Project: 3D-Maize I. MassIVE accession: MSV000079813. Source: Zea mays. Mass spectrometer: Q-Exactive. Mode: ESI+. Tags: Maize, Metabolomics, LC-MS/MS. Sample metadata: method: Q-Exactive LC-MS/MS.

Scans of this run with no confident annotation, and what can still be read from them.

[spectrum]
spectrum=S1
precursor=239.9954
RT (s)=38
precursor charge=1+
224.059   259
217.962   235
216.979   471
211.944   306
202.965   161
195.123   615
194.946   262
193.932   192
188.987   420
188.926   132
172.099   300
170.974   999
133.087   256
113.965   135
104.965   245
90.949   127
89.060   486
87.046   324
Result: Reads as inorganic or metal-containing ion. Confidence 0.80.

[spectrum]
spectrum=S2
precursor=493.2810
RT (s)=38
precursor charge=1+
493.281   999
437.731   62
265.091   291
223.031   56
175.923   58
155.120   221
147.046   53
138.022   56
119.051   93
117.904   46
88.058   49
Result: Composition C28H37N4O4+; not identified further. A better scan would help confirm this.

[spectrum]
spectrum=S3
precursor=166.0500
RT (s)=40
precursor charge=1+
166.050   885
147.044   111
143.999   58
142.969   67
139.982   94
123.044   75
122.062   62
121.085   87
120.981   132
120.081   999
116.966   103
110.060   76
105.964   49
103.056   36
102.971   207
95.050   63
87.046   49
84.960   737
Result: Best ion formula, uncertain: C8H8NO3+. A better scan would help confirm this. Some main peaks are unassigned, so the spectrum may be mixed.
